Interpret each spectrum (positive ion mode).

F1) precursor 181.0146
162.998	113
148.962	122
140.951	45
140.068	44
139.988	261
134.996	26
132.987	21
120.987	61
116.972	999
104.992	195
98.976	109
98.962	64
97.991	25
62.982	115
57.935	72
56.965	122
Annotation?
Likely inorganic or metal-containing ion. RT = 0.2 min

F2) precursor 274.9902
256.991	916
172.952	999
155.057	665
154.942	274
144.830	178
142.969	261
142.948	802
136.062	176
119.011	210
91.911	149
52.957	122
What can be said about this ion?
Likely inorganic or metal-containing ion. RT = 0.3 min

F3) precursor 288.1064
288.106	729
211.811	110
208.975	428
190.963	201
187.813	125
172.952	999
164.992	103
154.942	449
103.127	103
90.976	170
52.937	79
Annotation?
The ion is C11H15N5NaO3+. This ion alone may not settle the call. RT = 0.3 min

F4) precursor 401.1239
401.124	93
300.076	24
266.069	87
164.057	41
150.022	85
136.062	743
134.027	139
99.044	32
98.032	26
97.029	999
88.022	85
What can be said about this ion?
Tentatively Nc1ncnc2c1ncn2C1OC(CS(=O)CCC(N)C(=O)O)C(O)C1O (C14H20N6O6S, [M+H]+). RT = 0.3 min.
Candidates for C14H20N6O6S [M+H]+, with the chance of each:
  0.64 Nc1ncnc2c1ncn2C1OC(CS(=O)CCC(N)C(=O)O)C(O)C1O
  0.36 not listed

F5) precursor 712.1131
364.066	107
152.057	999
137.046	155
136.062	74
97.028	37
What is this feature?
Formula: undetermined. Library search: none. RT = 0.3 min

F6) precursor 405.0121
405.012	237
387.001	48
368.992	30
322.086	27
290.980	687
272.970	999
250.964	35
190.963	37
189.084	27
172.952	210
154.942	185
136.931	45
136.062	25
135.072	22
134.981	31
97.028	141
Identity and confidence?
Likely inorganic or metal-containing ion. RT = 0.3 min

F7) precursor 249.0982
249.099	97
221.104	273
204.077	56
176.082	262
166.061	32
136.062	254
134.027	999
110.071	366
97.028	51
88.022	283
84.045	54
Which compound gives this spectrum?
Precursor loses CO to 221.104. The ion is C11H13N4O3+. This ion alone may not settle the call. Some main peaks are unassigned, so the spectrum may be mixed. RT = 0.3 min

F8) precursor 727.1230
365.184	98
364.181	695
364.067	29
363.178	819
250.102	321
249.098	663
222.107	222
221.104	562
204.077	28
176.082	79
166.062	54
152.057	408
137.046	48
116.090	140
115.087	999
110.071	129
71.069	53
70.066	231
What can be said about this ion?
Formula: undetermined. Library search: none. RT = 0.3 min

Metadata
Mass spectrometer: Q Exactive
Method: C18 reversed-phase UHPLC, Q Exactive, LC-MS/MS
Run type: standard
Material: Sigma chemical standard mixture
Study: ONR - Primary - Standards
Tags: metabolomics, ONR, SEED, Standards
Accession: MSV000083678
